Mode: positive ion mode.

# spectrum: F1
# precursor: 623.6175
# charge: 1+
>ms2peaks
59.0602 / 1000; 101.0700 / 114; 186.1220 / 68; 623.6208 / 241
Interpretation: Fragments with one fitting formula: 101.0700 C4H9N2O+, 59.0602 C2H7N2+. No confident formula. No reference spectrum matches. Observed at 16.1 min.

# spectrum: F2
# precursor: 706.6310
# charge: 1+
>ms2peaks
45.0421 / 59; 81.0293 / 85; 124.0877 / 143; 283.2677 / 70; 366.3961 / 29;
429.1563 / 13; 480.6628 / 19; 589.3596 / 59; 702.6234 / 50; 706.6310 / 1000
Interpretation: Tentative composition C42H85NNaO5+. Another ion of the same compound would help confirm this. Observed at 16.5 min.

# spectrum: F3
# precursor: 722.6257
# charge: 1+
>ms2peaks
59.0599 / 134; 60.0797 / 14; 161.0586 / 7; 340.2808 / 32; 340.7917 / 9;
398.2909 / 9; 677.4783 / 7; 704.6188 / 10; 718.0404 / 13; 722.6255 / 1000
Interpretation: Ion formula C42H85NNaO6+; adduct and structure open. Another ion of the same compound would help confirm this. Observed at 16.2 min.

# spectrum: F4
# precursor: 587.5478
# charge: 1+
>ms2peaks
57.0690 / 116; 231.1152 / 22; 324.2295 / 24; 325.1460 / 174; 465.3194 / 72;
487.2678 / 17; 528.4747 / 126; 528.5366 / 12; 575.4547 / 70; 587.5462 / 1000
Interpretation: Precursor loses C3H9N to 528.4747. Fragments with one fitting formula: 57.0690 C4H9+. No confident formula. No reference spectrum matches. Observed at 16.1 min.

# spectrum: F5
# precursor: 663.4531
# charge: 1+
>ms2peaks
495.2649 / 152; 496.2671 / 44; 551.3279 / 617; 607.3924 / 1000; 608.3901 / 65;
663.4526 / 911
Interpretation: [M+H]+ of C42H63O4P, probably Tris(2,4-di-tert-butylphenyl)phosphate, CC(C)(C)c1ccc(OP(=O)(Oc2ccc(C(C)(C)C)cc2C(C)(C)C)Oc2ccc(C(C)(C)C)cc2C(C)(C)C)c(C(C)(C)C)c1. Observed at 16.3 min.

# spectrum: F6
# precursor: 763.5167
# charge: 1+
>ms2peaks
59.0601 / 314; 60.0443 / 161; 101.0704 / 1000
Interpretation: Fragments with one fitting formula: 101.0704 C4H9N2O+, 60.0443 C2H6NO+, 59.0601 C2H7N2+. No confident formula. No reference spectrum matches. Observed at 16.3 min.

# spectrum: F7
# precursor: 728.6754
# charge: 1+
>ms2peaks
310.3100 / 188 "C20H40NO+"; 328.3188 / 124 "C20H42NO2+"; 346.3333 / 42; 442.3876 / 51 "C26H52NO4+"; 662.6466 / 45;
674.6452 / 54 "C44H84NO3+ loss of 3 H2O"; 692.6514 / 177 "C44H86NO4+ loss of 2 H2O"; 710.6660 / 1000 "C44H88NO5+ loss of H2O"; 711.6650 / 58; 728.6750 / 763 "precursor"
Interpretation: Likely the lipid Cer 44:0;O5 (C44H89NO6, [M+H]+). Observed at 16.4 min.

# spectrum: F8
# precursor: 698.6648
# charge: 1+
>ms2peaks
60.0440 / 1000 "C2H6NO+"; 83.0844 / 301 "C6H11+"; 90.0552 / 343 "C3H8NO2+"; 111.1152 / 218; 135.1159 / 196 "C10H15+";
264.2668 / 718 "C18H34N+"; 278.2848 / 615 "C19H36N+"; 279.2669 / 231 "C19H35O+"; 282.2780 / 703 "C18H36NO+"; 296.2922 / 454
Interpretation: C43H88NO5+; most likely C43H87NO5 as [M+H]+. No structure assigned. Class: Sphingolipids. Observed at 16.6 min.

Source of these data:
Organism: Aspergillus section Flavi
MS platform: Agilent Quadrupole Time-of-Flight LC/MS
Material: agar culture plugs
Medium: Czapek yeast agar (CYA)
Time: 7 days
Extract: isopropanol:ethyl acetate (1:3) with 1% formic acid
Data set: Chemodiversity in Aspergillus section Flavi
